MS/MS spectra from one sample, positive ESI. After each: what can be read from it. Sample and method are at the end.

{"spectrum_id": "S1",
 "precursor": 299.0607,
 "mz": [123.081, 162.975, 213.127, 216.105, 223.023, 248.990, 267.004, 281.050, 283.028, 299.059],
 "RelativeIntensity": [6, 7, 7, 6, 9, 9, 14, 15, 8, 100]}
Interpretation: Ion formula probably C12H16N2O3PS+. Eluted at 4.7 min.

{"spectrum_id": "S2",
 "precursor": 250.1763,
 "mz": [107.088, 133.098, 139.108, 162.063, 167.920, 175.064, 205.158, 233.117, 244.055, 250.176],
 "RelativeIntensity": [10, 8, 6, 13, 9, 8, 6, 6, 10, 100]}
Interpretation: Ion formula C13H25NNaO2+; adduct and structure open. Another ion of the same compound would help confirm this. Eluted at 4.9 min.

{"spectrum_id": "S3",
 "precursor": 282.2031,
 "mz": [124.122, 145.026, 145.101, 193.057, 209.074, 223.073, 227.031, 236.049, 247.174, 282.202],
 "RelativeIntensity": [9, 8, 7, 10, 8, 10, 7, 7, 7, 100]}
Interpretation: Ion formula C14H29NNaO3+; adduct and structure open. Another ion of the same compound would help confirm this. Eluted at 5.0 min.

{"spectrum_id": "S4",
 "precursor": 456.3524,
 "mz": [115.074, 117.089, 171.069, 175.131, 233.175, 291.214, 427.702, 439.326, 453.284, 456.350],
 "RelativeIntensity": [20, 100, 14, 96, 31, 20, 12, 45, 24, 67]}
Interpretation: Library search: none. No formula scored well. Precursor loses NH3 to 439.326. Eluted at 5.2 min.

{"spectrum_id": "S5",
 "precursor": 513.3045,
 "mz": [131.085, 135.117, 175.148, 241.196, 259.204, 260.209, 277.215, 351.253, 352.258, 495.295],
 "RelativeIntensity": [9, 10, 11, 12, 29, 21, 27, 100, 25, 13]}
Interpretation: Ion formula probably C27H45O9+. (p = 0.57). Eluted at 5.3 min.
Peaks:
- 131.085: C10H11+
- 135.117: C10H15+
- 175.148: C13H19+
- 241.196: C18H25+
- 259.204: C18H27O+
- 277.215: C18H29O2+
- 351.253: C21H35O4+
- 495.295: C27H43O8+ (H2O lost)

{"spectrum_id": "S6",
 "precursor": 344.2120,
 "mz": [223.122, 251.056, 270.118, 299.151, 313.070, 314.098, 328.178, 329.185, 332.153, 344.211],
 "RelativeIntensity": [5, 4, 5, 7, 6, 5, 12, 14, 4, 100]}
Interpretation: Ion formula probably C23H26N3+. Eluted at 5.4 min.

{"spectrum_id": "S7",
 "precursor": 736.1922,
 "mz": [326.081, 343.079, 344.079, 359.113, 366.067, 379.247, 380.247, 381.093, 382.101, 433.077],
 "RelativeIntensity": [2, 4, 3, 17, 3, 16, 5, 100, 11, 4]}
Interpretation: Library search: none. Formula candidates: C29H38NO21+ 0.13. Eluted at 5.6 min.

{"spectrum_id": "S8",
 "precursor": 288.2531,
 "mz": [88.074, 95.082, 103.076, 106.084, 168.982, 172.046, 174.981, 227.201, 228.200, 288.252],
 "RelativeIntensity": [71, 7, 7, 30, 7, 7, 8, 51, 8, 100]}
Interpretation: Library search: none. No formula scored well. Small ions: 103.076 C5H11O2+, 88.074 C4H10NO+. Eluted at 5.8 min.

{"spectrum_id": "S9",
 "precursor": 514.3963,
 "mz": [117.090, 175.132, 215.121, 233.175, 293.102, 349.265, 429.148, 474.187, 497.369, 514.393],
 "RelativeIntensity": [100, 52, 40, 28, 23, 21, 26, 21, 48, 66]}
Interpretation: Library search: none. No formula scored well. Precursor loses NH3 to 497.369. Eluted at 5.8 min.

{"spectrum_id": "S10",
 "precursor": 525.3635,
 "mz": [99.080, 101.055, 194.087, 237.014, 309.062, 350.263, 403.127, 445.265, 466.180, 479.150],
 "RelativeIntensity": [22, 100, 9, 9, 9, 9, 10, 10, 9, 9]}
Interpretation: Ion formula probably C26H53O10+. A better scan would help confirm this. Some main peaks are unassigned, so the spectrum may be mixed. Eluted at 6.1 min.

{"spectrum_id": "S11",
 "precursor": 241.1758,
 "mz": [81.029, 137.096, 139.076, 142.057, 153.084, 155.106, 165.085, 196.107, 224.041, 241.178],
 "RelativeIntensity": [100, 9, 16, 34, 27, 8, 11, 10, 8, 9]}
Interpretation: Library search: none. No formula scored well. Eluted at 6.1 min.

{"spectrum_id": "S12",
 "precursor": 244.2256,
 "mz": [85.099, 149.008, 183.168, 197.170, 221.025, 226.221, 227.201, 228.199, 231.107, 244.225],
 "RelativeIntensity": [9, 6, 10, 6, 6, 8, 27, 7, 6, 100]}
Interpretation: [M+H]+ of C14H29NO2; probably N-lauroylethanolamine, CCCCCCCCCCCC(=O)NCCO or a near isomer. Eluted at 6.3 min.

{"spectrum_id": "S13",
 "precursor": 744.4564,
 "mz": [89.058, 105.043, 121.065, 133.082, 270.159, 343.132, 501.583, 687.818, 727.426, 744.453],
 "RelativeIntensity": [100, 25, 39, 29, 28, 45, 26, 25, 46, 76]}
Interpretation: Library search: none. No formula scored well. Precursor loses NH3 to 727.426. Small ions: 89.058 C4H9O2+. Eluted at 6.4 min.

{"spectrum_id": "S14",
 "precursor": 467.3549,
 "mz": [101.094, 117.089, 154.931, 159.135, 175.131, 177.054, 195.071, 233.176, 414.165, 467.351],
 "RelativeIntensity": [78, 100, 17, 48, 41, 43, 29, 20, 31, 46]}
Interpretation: Ion formula probably C24H51O8+. A better scan would help confirm this. Some main peaks are unassigned, so the spectrum may be mixed. Eluted at 6.5 min.

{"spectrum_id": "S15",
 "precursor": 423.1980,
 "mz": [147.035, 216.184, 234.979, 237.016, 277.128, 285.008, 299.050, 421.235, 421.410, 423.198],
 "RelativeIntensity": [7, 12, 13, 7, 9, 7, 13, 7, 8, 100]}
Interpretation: Ion formula probably C22H31O8+. Possibly formed in the source. Eluted at 6.6 min.

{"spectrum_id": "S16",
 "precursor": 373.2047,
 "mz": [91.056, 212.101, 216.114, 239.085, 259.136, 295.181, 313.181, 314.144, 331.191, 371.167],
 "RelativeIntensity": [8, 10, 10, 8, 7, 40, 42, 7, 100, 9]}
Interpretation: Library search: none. No formula scored well. Precursor loses C2H2O to 331.191, C2H4O2 to 313.181. Eluted at 6.7 min.

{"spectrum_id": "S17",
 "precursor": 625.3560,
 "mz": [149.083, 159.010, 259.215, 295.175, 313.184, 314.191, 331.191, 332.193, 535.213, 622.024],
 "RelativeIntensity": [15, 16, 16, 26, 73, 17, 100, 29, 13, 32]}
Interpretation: Ion formula probably C33H53O11+. (p = 0.61). Eluted at 6.7 min.
Peaks:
- 295.175: C13H27O7+
- 313.184: C13H29O8+
- 331.191: C20H27O4+

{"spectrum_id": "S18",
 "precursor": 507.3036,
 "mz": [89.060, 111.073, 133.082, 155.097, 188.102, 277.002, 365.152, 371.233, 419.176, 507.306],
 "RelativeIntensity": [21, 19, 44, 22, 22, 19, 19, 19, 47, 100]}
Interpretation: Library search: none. No formula scored well. Small ions: 89.060 C4H9O2+. Eluted at 7.4 min.

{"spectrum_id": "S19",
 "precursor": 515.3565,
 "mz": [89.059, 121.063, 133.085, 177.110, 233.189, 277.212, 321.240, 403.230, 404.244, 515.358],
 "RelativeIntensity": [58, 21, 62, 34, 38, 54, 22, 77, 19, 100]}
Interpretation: Tentatively CC(C)(C)CC(C)(C)c1ccc(OCCOCCOCCOCCOCCOCCOCCO)cc1 (C28H50O8, [M+H]+). Likely class: Benzene and substituted derivatives. (p = 0.66). Eluted at 7.6 min.
Structure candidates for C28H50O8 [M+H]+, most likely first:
- CC(C)(C)CC(C)(C)c1ccc(OCCOCCOCCOCCOCCOCCOCCO)cc1 (0.66)
- not listed (0.34)
Peaks:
- 121.063: C8H9O+
- 233.189: C16H25O+
- 321.240: C20H33O3+
- 403.230: C20H35O8+
- 515.358: C28H51O8+ precursor

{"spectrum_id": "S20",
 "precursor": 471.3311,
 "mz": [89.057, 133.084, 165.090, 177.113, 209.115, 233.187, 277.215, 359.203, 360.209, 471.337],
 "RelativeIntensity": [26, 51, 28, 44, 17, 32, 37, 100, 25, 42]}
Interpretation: Tentatively CC(C)(C)CC(C)(C)c1ccc(OCCOCCOCCOCCOCCOCCO)cc1 (C26H46O7, [M+H]+). Likely class: Benzene and substituted derivatives. (p = 0.56). Eluted at 7.6 min.
Structure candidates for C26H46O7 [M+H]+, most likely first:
- CC(C)(C)CC(C)(C)c1ccc(OCCOCCOCCOCCOCCOCCO)cc1 (0.56)
- not listed (0.44)
Peaks:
- 165.090: C10H13O2+
- 209.115: C12H17O3+
- 233.187: C16H25O+
- 277.215: C18H29O2+
- 359.203: C18H31O7+

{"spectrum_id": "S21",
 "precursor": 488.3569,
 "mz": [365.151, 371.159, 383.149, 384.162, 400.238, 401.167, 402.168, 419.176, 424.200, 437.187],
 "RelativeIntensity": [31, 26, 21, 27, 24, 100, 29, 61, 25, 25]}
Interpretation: Ion formula C26H50NO7+; adduct and structure open. A better scan would help confirm this. Some main peaks are unassigned, so the spectrum may be mixed. Eluted at 7.6 min.

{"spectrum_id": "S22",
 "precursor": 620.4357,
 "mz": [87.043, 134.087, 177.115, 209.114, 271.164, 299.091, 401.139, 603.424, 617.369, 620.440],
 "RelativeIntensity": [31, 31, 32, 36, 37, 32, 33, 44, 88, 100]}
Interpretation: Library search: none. No formula scored well. Small ions: 87.043 C4H7O2+. Eluted at 7.7 min.

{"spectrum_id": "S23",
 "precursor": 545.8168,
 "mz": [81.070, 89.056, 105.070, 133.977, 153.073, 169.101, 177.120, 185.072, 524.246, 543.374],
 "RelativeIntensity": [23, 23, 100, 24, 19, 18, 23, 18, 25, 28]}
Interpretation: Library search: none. No formula scored well. Small ions: 169.101 C13H13+, 105.070 C8H9+, 81.070 C6H9+. Eluted at 7.8 min.

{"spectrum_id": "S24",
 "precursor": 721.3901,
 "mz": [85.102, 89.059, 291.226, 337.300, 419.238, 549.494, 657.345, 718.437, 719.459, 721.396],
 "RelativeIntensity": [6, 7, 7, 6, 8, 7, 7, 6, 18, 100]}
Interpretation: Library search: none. No formula scored well. Small ions: 89.059 C4H9O2+, 85.102 C6H13+. Eluted at 7.9 min.

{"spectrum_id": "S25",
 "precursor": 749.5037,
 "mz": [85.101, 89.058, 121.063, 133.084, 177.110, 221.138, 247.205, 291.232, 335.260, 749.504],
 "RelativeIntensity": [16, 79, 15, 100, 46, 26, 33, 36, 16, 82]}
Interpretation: Ion formula probably C39H73O13+. A better scan would help confirm this. Eluted at 8.1 min.

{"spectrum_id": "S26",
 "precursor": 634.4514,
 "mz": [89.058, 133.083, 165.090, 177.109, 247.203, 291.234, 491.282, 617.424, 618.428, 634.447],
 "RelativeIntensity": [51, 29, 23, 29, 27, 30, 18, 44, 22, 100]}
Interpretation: Tentatively Nonoxynol-9, CCCCCCCCCc1ccc(OCCOCCOCCOCCOCCOCCOCCOCCOCCO)cc1 (C33H60O10, [M+NH4]+). Eluted at 8.3 min.

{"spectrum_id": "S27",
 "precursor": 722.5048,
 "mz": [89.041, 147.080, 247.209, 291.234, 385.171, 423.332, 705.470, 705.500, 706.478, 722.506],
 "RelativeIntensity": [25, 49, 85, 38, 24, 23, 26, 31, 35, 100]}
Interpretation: Ion formula probably C37H72NO12+. A better scan would help confirm this. Eluted at 8.3 min.

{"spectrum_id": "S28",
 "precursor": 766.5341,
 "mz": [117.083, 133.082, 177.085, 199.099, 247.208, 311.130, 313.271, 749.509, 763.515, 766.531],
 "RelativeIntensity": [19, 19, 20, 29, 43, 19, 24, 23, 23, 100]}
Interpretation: Ion formula probably C39H76NO13+. A better scan would help confirm this. Eluted at 8.3 min.

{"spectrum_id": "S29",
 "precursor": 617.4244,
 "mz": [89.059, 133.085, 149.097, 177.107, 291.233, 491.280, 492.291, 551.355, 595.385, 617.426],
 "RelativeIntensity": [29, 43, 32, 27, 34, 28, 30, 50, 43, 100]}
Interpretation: Tentatively Nonoxynol-9, CCCCCCCCCc1ccc(OCCOCCOCCOCCOCCOCCOCCOCCOCCO)cc1 (C33H60O10, [M+H]+). Eluted at 8.3 min.

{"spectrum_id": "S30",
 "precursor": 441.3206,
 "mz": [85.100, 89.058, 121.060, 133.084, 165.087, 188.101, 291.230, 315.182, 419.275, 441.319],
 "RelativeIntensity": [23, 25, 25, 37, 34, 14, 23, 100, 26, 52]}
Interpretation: Ion formula probably C25H45O6+. Eluted at 8.3 min.

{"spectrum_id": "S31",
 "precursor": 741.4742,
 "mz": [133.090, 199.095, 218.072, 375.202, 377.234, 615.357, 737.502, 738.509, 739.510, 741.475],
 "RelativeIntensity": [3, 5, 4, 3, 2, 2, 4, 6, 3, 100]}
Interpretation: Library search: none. No formula scored well. Eluted at 8.4 min.

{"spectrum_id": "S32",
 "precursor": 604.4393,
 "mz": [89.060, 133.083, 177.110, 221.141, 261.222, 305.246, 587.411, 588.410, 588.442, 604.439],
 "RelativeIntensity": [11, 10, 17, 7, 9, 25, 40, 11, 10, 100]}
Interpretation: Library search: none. No formula scored well. Precursor loses NH3 to 587.411. Small ions: 89.060 C4H9O2+. Eluted at 8.6 min.

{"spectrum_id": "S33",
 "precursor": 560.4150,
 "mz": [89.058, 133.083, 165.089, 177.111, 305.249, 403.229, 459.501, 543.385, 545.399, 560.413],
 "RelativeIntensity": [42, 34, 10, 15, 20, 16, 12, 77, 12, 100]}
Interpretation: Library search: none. No formula scored well. Precursor loses NH3 to 543.385. Small ions: 89.058 C4H9O2+. Eluted at 8.6 min.

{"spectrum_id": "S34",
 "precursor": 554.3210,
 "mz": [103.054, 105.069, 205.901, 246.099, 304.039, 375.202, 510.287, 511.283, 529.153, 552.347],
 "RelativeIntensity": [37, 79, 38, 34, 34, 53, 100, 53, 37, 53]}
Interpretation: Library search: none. No formula scored well. Small ions: 105.069 C8H9+, 103.054 C8H7+. Eluted at 8.9 min.

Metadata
MS platform: maXis 4G
Run details: run type: blank
Dataset: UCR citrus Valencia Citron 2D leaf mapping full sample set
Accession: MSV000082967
